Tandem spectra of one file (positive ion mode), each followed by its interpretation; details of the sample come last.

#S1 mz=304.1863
56.050 2
69.070 7 C5H9+
70.065 19 C4H8N+
72.081 3
74.060 5 C3H8NO+
84.044 2
86.096 100 C5H12N+
102.055 2
118.086 2
120.065 9 C4H10NO3+
127.086 6 C6H11N2O+
130.050 3
143.118 3
155.081 5 C7H11N2O2+
157.133 34 C8H17N2O+
171.113 1
173.092 6 C7H13N2O3+
185.128 19 C9H17N2O2+
187.144 2
191.102 4 C7H15N2O4+
215.139 2
286.175 5 C13H24N3O4+ (H2O lost)
Call: Likely formula C13H25N3O5 ([M+H]+, ion C13H26N3O5+). Likely class: Polypeptides. RT = 83 s.
Ranked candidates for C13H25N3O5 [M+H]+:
- Ile-Ala-Thr, CCC(C)C(N)C(=O)NC(C)C(=O)NC(C(=O)O)C(C)O: 23%
- Ile-Thr-Ala, CCC(C)C(N)C(=O)NC(C(=O)NC(C)C(=O)O)C(C)O: 4%
- other: 73%

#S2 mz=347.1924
69.070 6 C5H9+
72.081 6 C4H10N+
74.060 5 C3H8NO+
84.044 5 C4H6NO+
86.096 100 C5H12N+
87.055 9 C3H7N2O+
102.055 3
110.072 4
130.050 8 C5H8NO3+
136.040 3
141.102 5 C7H13N2O+
143.118 4
154.050 3
155.118 4 C8H15N2O+
183.113 6 C9H15N2O2+
200.139 19 C9H18N3O2+
216.098 5 C8H14N3O4+
217.081 7 C8H13N2O5+
228.134 18 C10H18N3O3+
234.108 6 C8H16N3O5+
329.181 7 C14H25N4O5+ (H2O lost)
330.168 4
Call: Tentatively Ile-Asn-Thr, CCC(C)C(N)C(=O)NC(CC(N)=O)C(=O)NC(C(=O)O)C(C)O or a related isomer (C14H26N4O6, [M+H]+). Likely class: Polypeptides. RT = 89 s.
Ranked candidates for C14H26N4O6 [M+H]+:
- Ile-Asn-Thr, CCC(C)C(N)C(=O)NC(CC(N)=O)C(=O)NC(C(=O)O)C(C)O: 42%
- Leu-Asn-Thr, CC(C)CC(N)C(=O)NC(CC(N)=O)C(=O)NC(C(=O)O)C(C)O: 7%
- other: 51%

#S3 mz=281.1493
55.054 6 C4H7+
56.050 3
72.081 42 C4H10N+
84.044 5 C4H6NO+
91.067 1
93.070 1
103.054 2
104.053 1
106.049 2
118.065 1
119.049 18 C8H7O+
120.081 19 C8H10N+
121.065 2
135.028 2
136.076 100 C8H10NO+
147.043 1
152.054 3
165.054 1
182.081 5 C9H12NO3+ (C5H9NO lost)
235.144 2
264.123 1
281.149 9 C14H21N2O4+ (precursor)
Call: Tentatively Val-Tyr, CC(C)C(N)C(=O)NC(Cc1ccc(O)cc1)C(=O)O or a related isomer (C14H20N2O4, [M+H]+). RT = 84 s.
Ranked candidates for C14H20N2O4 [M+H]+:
- Val-Tyr, CC(C)C(N)C(=O)NC(Cc1ccc(O)cc1)C(=O)O: 22%
- Tyrosyl-Valine, CC(C)C(NC(=O)C(N)Cc1ccc(O)cc1)C(=O)O: 5%
- other: 73%

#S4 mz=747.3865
55.054 8 C4H7+
60.044 8 C2H6NO+
72.081 76 C4H10N+
84.044 15 C4H6NO+
84.081 68 C5H10N+
86.096 67 C5H12N+
88.039 6 C3H6NO2+
102.055 27 C4H8NO2+
117.066 11 C4H9N2O2+
120.080 7 C8H10N+
129.102 38 C6H13N2O+
130.086 23 C6H12NO2+
145.061 13 C5H9N2O3+
147.112 23 C6H15N2O2+
185.165 26 C10H21N2O+
187.071 6 C7H11N2O4+
201.124 6 C9H17N2O3+
209.092 6 C10H13N2O3+
226.119 13 C10H16N3O3+
262.140 14
535.230 7 C15H35N8O13+
747.388 100 C31H55N8O13+ (precursor)
Call: Tentatively CC(C)CC(NC(=O)C(N)C(C)C)C(=O)NC(CO)C(=O)NCC(=O)NC(CCC(=O)O)C(=O)NC(CC(=O)O)C(=O)NC(CCCCN)C(=O)O or a related isomer (C31H54N8O13, [M+H]+). RT = 92 s.
Ranked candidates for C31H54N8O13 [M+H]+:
- CC(C)CC(NC(=O)C(N)C(C)C)C(=O)NC(CO)C(=O)NCC(=O)NC(CCC(=O)O)C(=O)NC(CC(=O)O)C(=O)NC(CCCCN)C(=O)O: 33%
- other: 67%

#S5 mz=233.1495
55.054 3
56.050 18 C3H6N+
57.034 2
58.065 4
69.070 3
72.081 22 C4H10N+
74.060 100 C3H8NO+
84.044 4
85.028 2
86.096 35 C5H12N+
91.067 1
101.071 4 C4H9N2O+
102.055 1
116.071 4 C5H10NO2+
132.102 23 C6H14NO2+
134.081 13 C5H12NO3+ (C5H9NO lost)
142.123 1
144.065 1
169.134 1
187.144 19 C9H19N2O2+ (CH2O2 lost)
215.139 6 C10H19N2O3+ (H2O lost)
233.149 16 C10H21N2O4+ (precursor)
Call: Likely formula C10H20N2O4 ([M+H]+, ion C10H21N2O4+). RT = 94 s.
Ranked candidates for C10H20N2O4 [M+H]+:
- Threonylleucine, CC(C)CC(NC(=O)C(N)C(C)O)C(=O)O: 30%
- Thr-Ile, CCC(C)C(NC(=O)C(N)C(C)O)C(=O)O: 10%
- other: 60%

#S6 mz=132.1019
55.054 11 C4H7+ (C2H7NO2 lost)
69.070 1
72.081 100 C4H10N+ (C2H4O2 lost)
86.096 64 C5H12N+ (CH2O2 lost)
132.102 4 C6H14NO2+ (precursor)
Call: Likely formula C6H13NO2 ([M+H]+, ion C6H14NO2+). RT = 77 s.
Ranked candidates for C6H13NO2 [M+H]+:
- 3-Aminocaproic acid, CCCC(N)CC(=O)O: 7%
- Norleucine, CCCCC(N)C(=O)O: 5%
- other: 88%

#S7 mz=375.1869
69.070 6 C5H9+
70.065 26 C4H8N+
72.081 50 C4H10N+
83.060 7 C4H7N2+
84.044 24 C4H6NO+
84.081 9 C5H10N+
86.096 100 C5H12N+
87.100 6
102.055 9 C4H8NO2+
110.071 18 C5H8N3+
129.102 9 C6H13N2O+
130.050 13 C5H8NO3+
143.118 6 C7H15N2O+
147.076 14 C5H11N2O3+
155.118 7 C8H15N2O+
159.076 7 C6H11N2O3+
183.113 6 C9H15N2O2+
185.165 7 C10H21N2O+
187.071 10 C7H11N2O4+
200.139 20 C9H18N3O2+
201.124 6 C9H17N2O3+
228.135 8
Call: Tentatively Leu-Asn-Glu, CC(C)CC(N)C(=O)NC(CC(N)=O)C(=O)NC(CCC(=O)O)C(=O)O or a related isomer (C15H26N4O7, [M+H]+). RT = 83 s

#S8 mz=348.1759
56.050 4 C3H6N+
60.044 9 C2H6NO+
70.065 7 C4H8N+
72.081 9 C4H10N+
74.060 16 C3H8NO+
84.044 9 C4H6NO+
86.096 100 C5H12N+
87.055 6 C3H7N2O+
102.055 7 C4H8NO2+
120.066 8 C4H10NO3+
130.050 6 C5H8NO3+
140.070 5 C7H10NO2+
148.060 10 C5H10NO4+
173.128 36 C8H17N2O2+
183.113 6 C9H15N2O2+
201.123 21 C9H17N2O3+
203.103 7 C8H15N2O4+
217.081 9 C8H13N2O5+
229.118 15 C10H17N2O4+
231.097 9 C9H15N2O5+
235.092 5 C8H15N2O6+
330.165 5 C14H24N3O6+ (H2O lost)
Call: Tentatively Ile-Asp-Thr, CCC(C)C(N)C(=O)NC(CC(=O)O)C(=O)NC(C(=O)O)C(C)O or a related isomer (C14H25N3O7, [M+H]+). Likely class: Polypeptides. RT = 84 s.
Ranked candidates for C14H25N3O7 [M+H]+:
- Ile-Asp-Thr, CCC(C)C(N)C(=O)NC(CC(=O)O)C(=O)NC(C(=O)O)C(C)O: 35%
- Leu-Asp-Thr, CC(C)CC(N)C(=O)NC(CC(=O)O)C(=O)NC(C(=O)O)C(C)O: 5%
- other: 60%

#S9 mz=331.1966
70.065 5 C4H8N+
72.081 26 C4H10N+
83.061 3
84.044 5 C4H6NO+
84.081 4
86.096 15 C5H12N+
90.055 5 C3H8NO2+
103.054 6 C8H7+
115.087 3
120.081 100 C8H10N+
129.103 3
131.050 3
143.082 3
143.118 19 C7H15N2O+
161.092 17 C6H13N2O3+
166.086 58 C9H12NO2+
171.113 13 C8H15N2O2+
189.124 3
196.145 2
197.129 4
242.150 6 C11H20N3O3+ (C3H7NO2 lost)
313.187 2
Call: Tentative composition C14H27N4O5+. RT = 90 s

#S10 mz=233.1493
55.054 2
56.050 15 C3H6N+
57.034 3
58.065 4 C3H8N+
69.070 2
72.081 17 C4H10N+
74.060 100 C3H8NO+
84.044 3
86.096 34 C5H12N+
101.071 4 C4H9N2O+
116.070 3
132.102 23 C6H14NO2+
134.081 9 C5H12NO3+ (C5H9NO lost)
142.123 1
143.118 2
169.134 1
187.144 18 C9H19N2O2+ (CH2O2 lost)
215.139 6 C10H19N2O3+ (H2O lost)
233.149 16 C10H21N2O4+ (precursor)
Call: Likely formula C10H20N2O4 ([M+H]+, ion C10H21N2O4+). RT = 97 s.
Ranked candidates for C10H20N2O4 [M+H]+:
- Threonylleucine, CC(C)CC(NC(=O)C(N)C(C)O)C(=O)O: 30%
- Thr-Ile, CCC(C)C(NC(=O)C(N)C(C)O)C(=O)O: 10%
- other: 60%

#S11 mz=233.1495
55.055 3
56.050 18 C3H6N+
57.034 2
58.065 4 C3H8N+
61.905 1
69.070 1
70.065 1
72.081 29 C4H10N+
74.060 100 C3H8NO+
84.044 3
86.096 35 C5H12N+
87.080 1
101.071 3
116.071 5 C5H10NO2+
132.102 21 C6H14NO2+
134.081 15 C5H12NO3+ (C5H9NO lost)
142.122 2
187.144 16 C9H19N2O2+ (CH2O2 lost)
203.762 1
215.138 6 C10H19N2O3+ (H2O lost)
229.880 2
233.149 19 C10H21N2O4+ (precursor)
Call: Likely formula C10H20N2O4 ([M+H]+, ion C10H21N2O4+). Likely class: Carboxylic acids and derivatives. RT = 90 s.
Ranked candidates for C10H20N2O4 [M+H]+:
- Threonylleucine, CC(C)CC(NC(=O)C(N)C(C)O)C(=O)O: 30%
- Thr-Ile, CCC(C)C(NC(=O)C(N)C(C)O)C(=O)O: 10%
- other: 60%

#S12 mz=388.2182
70.065 32 C4H8N+
72.081 100 C4H10N+
83.060 23 C4H7N2+
84.044 56 C4H6NO+
84.081 44 C5H10N+
86.096 70 C5H12N+
90.055 9 C3H8NO2+
101.071 34 C4H9N2O+
129.102 30 C6H13N2O+
130.050 14 C5H8NO3+
143.117 26 C7H15N2O+
147.076 12 C5H11N2O3+
154.097 11 C7H12N3O+
155.080 15 C7H11N2O2+
157.133 10 C8H17N2O+
171.113 11 C8H15N2O2+
200.103 34 C8H14N3O3+
201.086 17 C8H13N2O4+
204.098 17 C7H14N3O4+
218.113 13 C8H16N3O4+
299.171 15 C13H23N4O4+ (C3H7NO2 lost)
370.207 9
Call: Tentative composition C16H30N5O6+. RT = 78 s.
Ranked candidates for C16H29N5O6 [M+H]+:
- Gln-Ile-Gln, CCC(C)C(NC(=O)C(N)CCC(N)=O)C(=O)NC(CCC(N)=O)C(=O)O: 15%
- Leu-Gln-Gln, CC(C)CC(N)C(=O)NC(CCC(N)=O)C(=O)NC(CCC(N)=O)C(=O)O: 13%
- Ile-Gln-Gln, CCC(C)C(N)C(=O)NC(CCC(N)=O)C(=O)NC(CCC(N)=O)C(=O)O: 9%
- CC(NC(=O)C(NC(=O)C(C)NC(=O)C(N)CCC(N)=O)C(C)C)C(=O)O (in silico): 3%
- other: 60%

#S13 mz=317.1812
69.070 10 C5H9+
70.065 40 C4H8N+
72.081 26 C4H10N+
84.044 15 C4H6NO+
86.096 100 C5H12N+
90.055 7 C3H8NO2+
101.071 7 C4H9N2O+
124.039 6 C6H6NO2+
129.066 9 C5H9N2O2+
129.102 27 C6H13N2O+
141.102 9 C7H13N2O+
143.118 9 C7H15N2O+
155.118 9 C8H15N2O+
157.097 11 C7H13N2O2+
161.092 23 C6H13N2O3+
171.113 7 C8H15N2O2+
183.113 10 C9H15N2O2+
197.128 8 C10H17N2O2+
200.139 35 C9H18N3O2+
204.098 7 C7H14N3O4+
228.134 18 C10H18N3O3+ (C3H7NO2 lost)
299.170 8 C13H23N4O4+ (H2O lost)
Call: Tentatively Ile-Asn-Ala, CCC(C)C(N)C(=O)NC(CC(N)=O)C(=O)NC(C)C(=O)O or a related isomer (C13H24N4O5, [M+H]+). RT = 87 s.
Ranked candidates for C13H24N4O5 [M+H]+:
- Ile-Asn-Ala, CCC(C)C(N)C(=O)NC(CC(N)=O)C(=O)NC(C)C(=O)O: 39%
- Leu-Asn-Ala, CC(C)CC(N)C(=O)NC(CC(N)=O)C(=O)NC(C)C(=O)O: 4%
- other: 57%

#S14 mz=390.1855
69.070 5 C5H9+
70.065 5 C4H8N+
72.081 11 C4H10N+
84.044 41 C4H6NO+
84.081 3
86.096 100 C5H12N+
102.055 22 C4H8NO2+
110.071 3
129.066 4 C5H9N2O2+
130.050 14 C5H8NO3+
143.117 3
148.060 26 C5H10NO4+
189.123 3
197.129 12 C10H17N2O2+
201.087 4
215.139 22 C10H19N2O3+
225.123 5 C11H17N2O3+
241.083 4
243.133 24 C11H19N2O4+
259.092 8 C10H15N2O6+
277.102 4
390.187 3 C16H28N3O8+ (precursor)
Call: Tentatively Leu-Glu-Glu, CC(C)CC(N)C(=O)NC(CCC(=O)O)C(=O)NC(CCC(=O)O)C(=O)O or a related isomer (C16H27N3O8, [M+H]+). RT = 85 s.
Ranked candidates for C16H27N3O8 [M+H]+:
- Leu-Glu-Glu, CC(C)CC(N)C(=O)NC(CCC(=O)O)C(=O)NC(CCC(=O)O)C(=O)O: 40%
- Ile-Glu-Glu, CCC(C)C(N)C(=O)NC(CCC(=O)O)C(=O)NC(CCC(=O)O)C(=O)O: 6%
- other: 54%

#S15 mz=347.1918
56.050 5 C3H6N+
60.045 8 C2H6NO+
69.070 6 C5H9+
70.065 7 C4H8N+
72.081 27 C4H10N+
74.060 32 C3H8NO+
83.060 6 C4H7N2+
84.044 10 C4H6NO+
86.096 100 C5H12N+
87.055 8 C3H7N2O+
118.086 11 C5H12NO2+
119.081 7 C4H11N2O2+
130.050 6 C5H8NO3+
159.076 6 C6H11N2O3+
159.112 6 C7H15N2O2+
183.113 8 C9H15N2O2+
200.139 17 C9H18N3O2+
216.098 7 C8H14N3O4+
217.082 7 C8H13N2O5+
228.134 17 C10H18N3O3+
230.113 10 C9H16N3O4+
329.181 15 C14H25N4O5+ (H2O lost)
Call: Tentatively Ile-Asn-Thr, CCC(C)C(N)C(=O)NC(CC(N)=O)C(=O)NC(C(=O)O)C(C)O or a related isomer (C14H26N4O6, [M+H]+). Likely class: Polypeptides. RT = 80 s.
Ranked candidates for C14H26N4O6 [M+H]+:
- Ile-Asn-Thr, CCC(C)C(N)C(=O)NC(CC(N)=O)C(=O)NC(C(=O)O)C(C)O: 42%
- Leu-Asn-Thr, CC(C)CC(N)C(=O)NC(CC(N)=O)C(=O)NC(C(=O)O)C(C)O: 7%
- other: 51%

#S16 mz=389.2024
70.065 21 C4H8N+
72.081 18 C4H10N+
83.060 13 C4H7N2+
84.044 92 C4H6NO+
84.081 22 C5H10N+
86.096 94 C5H12N+
101.071 14 C4H9N2O+
102.055 23 C4H8NO2+
129.066 6 C5H9N2O2+
129.102 16 C6H13N2O+
130.050 68 C5H8NO3+
131.118 6 C6H15N2O+
141.066 5 C6H9N2O2+
147.076 100 C5H11N2O3+
148.060 11 C5H10NO4+
196.145 6 C10H18N3O+
197.128 22 C10H17N2O2+
201.087 9 C8H13N2O4+
215.139 16 C10H19N2O3+
225.123 10 C11H17N2O3+
242.150 11 C11H20N3O3+
371.190 10
Call: Tentatively Leu-Glu-Gln, CC(C)CC(N)C(=O)NC(CCC(=O)O)C(=O)NC(CCC(N)=O)C(=O)O or a related isomer (C16H28N4O7, [M+H]+). RT = 75 s.
Ranked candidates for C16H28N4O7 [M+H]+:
- Leu-Glu-Gln, CC(C)CC(N)C(=O)NC(CCC(=O)O)C(=O)NC(CCC(N)=O)C(=O)O: 7%
- Glu-Ile-Gln, CCC(C)C(NC(=O)C(N)CCC(=O)O)C(=O)NC(CCC(N)=O)C(=O)O: 3%
- other: 90%

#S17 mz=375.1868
70.065 21 C4H8N+
72.081 100 C4H10N+
83.060 22 C4H7N2+
84.044 69 C4H6NO+
84.081 19 C5H10N+
86.096 63 C5H12N+
101.071 10 C4H9N2O+
102.055 15 C4H8NO2+
118.086 22 C5H12NO2+
129.066 12 C5H9N2O2+
129.102 16 C6H13N2O+
130.050 23 C5H8NO3+
141.066 8 C6H9N2O2+
147.076 34 C5H11N2O3+
183.113 9 C9H15N2O2+
187.072 8
189.123 10 C8H17N2O3+
201.123 8 C9H17N2O3+
212.103 10 C9H14N3O3+
229.118 9 C10H17N2O4+
240.097 8
357.176 18 C15H25N4O6+ (H2O lost)
Call: Tentatively Leu-Asp-Gln, CC(C)CC(N)C(=O)NC(CC(=O)O)C(=O)NC(CCC(N)=O)C(=O)O or a related isomer (C15H26N4O7, [M+H]+). RT = 75 s.
Ranked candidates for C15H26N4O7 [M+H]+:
- Leu-Asp-Gln, CC(C)CC(N)C(=O)NC(CC(=O)O)C(=O)NC(CCC(N)=O)C(=O)O: 16%
- other: 84%

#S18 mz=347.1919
56.050 4
60.045 5 C2H6NO+
72.081 8 C4H10N+
74.060 12 C3H8NO+
86.096 100 C5H12N+
87.055 7 C3H7N2O+
98.024 6 C4H4NO2+
102.055 5 C4H8NO2+
118.086 3
120.066 4
130.050 5 C5H8NO3+
138.091 4 C8H12NO+
141.102 10 C7H13N2O+
143.118 6 C7H15N2O+
155.118 12 C8H15N2O+
183.113 14 C9H15N2O2+
200.139 41 C9H18N3O2+
216.098 5 C8H14N3O4+
217.082 9 C8H13N2O5+
228.134 25 C10H18N3O3+
329.182 12 C14H25N4O5+ (H2O lost)
330.165 5 C14H24N3O6+ (NH3 lost)
Call: Tentatively Ile-Asn-Thr, CCC(C)C(N)C(=O)NC(CC(N)=O)C(=O)NC(C(=O)O)C(C)O or a related isomer (C14H26N4O6, [M+H]+). Likely class: Polypeptides. RT = 97 s.
Ranked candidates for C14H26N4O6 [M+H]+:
- Ile-Asn-Thr, CCC(C)C(N)C(=O)NC(CC(N)=O)C(=O)NC(C(=O)O)C(C)O: 42%
- Leu-Asn-Thr, CC(C)CC(N)C(=O)NC(CC(N)=O)C(=O)NC(C(=O)O)C(C)O: 7%
- other: 51%

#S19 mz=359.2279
55.054 4 C4H7+
69.070 4
70.065 30 C4H8N+
72.081 70 C4H10N+
84.044 31 C4H6NO+
84.081 10 C5H10N+
86.096 92 C5H12N+
101.071 7 C4H9N2O+
102.055 3
112.087 3
129.102 5 C6H13N2O+
130.050 65 C5H8NO3+
130.086 3
147.076 100 C5H11N2O3+
147.113 3
173.092 5 C7H13N2O3+
175.118 3
185.165 26 C10H21N2O+
213.160 14 C11H21N2O2+
246.143 5
260.160 6 C11H22N3O4+ (C5H9NO lost)
359.232 13 C16H31N4O5+ (precursor)
Call: Tentatively Leu-Val-Gln, CC(C)CC(N)C(=O)NC(C(=O)NC(CCC(N)=O)C(=O)O)C(C)C or a related isomer (C16H30N4O5, [M+H]+). RT = 90 s

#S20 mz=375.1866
70.065 23 C4H8N+
72.081 78 C4H10N+
83.060 29 C4H7N2+
84.044 100 C4H6NO+
84.081 13 C5H10N+
86.096 99 C5H12N+
87.100 10
101.071 15 C4H9N2O+
102.055 19 C4H8NO2+
110.071 10 C5H8N3+
118.086 26 C5H12NO2+
129.066 16 C5H9N2O2+
129.102 17 C6H13N2O+
130.050 49 C5H8NO3+
147.076 63 C5H11N2O3+
183.113 17 C9H15N2O2+
200.139 15 C9H18N3O2+
201.123 24 C9H17N2O3+
212.102 15 C9H14N3O3+
229.118 10 C10H17N2O4+
240.097 11 C10H14N3O4+
357.176 23 C15H25N4O6+ (H2O lost)
Call: Tentatively Leu-Asp-Gln, CC(C)CC(N)C(=O)NC(CC(=O)O)C(=O)NC(CCC(N)=O)C(=O)O or a related isomer (C15H26N4O7, [M+H]+). RT = 79 s.
Ranked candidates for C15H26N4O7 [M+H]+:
- Leu-Asp-Gln, CC(C)CC(N)C(=O)NC(CC(=O)O)C(=O)NC(CCC(N)=O)C(=O)O: 16%
- other: 84%

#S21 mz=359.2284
55.054 5 C4H7+
56.050 1
59.919 1
60.045 1
65.968 1
70.065 26 C4H8N+
72.081 66 C4H10N+
84.044 29 C4H6NO+
84.081 4 C5H10N+
86.096 77 C5H12N+
101.071 7 C4H9N2O+
102.055 2
130.050 67 C5H8NO3+
147.076 100 C5H11N2O3+
173.091 8 C7H13N2O3+
183.149 2
185.165 28 C10H21N2O+
203.102 2
203.811 1
213.159 14 C11H21N2O2+
260.161 10 C11H22N3O4+ (C5H9NO lost)
359.232 3 C16H31N4O5+ (precursor)
Call: Likely formula C16H30N4O5 ([M+H]+, ion C16H31N4O5+). RT = 95 s.
Ranked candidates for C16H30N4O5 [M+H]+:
- Val-Leu-Gln, CC(C)CC(NC(=O)C(N)C(C)C)C(=O)NC(CCC(N)=O)C(=O)O: 21%
- Val-Ile-Gln, CCC(C)C(NC(=O)C(N)C(C)C)C(=O)NC(CCC(N)=O)C(=O)O: 12%
- other: 67%

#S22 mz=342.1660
70.065 100 C4H8N+
83.060 2
84.044 5 C4H6NO+
84.081 1
86.096 3
93.044 1
102.055 2
110.071 28 C5H8N3+
111.075 2
116.070 13 C5H10NO2+
130.064 1
130.874 1
136.087 1
156.076 2
199.108 17 C9H15N2O3+
210.107 1
227.102 40 C10H15N2O4+
245.113 2
316.330 1
324.144 2
342.161 10
Call: [M+H]+ of C15H23N3O6; probably Pro-Glu-Pro, O=C(O)CCC(NC(=O)C1CCCN1)C(=O)N1CCCC1C(=O)O or a near isomer. RT = 75 s.
Ranked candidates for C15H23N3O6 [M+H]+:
- Pro-Glu-Pro, O=C(O)CCC(NC(=O)C1CCCN1)C(=O)N1CCCC1C(=O)O: 72%
- other: 28%

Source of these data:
Source: Mus musculus
MS platform: Q Exactive
Material: duodenum
Extract: 70% methanol
Genotype: wild type
Dataset: BAAT knockout mouse metabolome
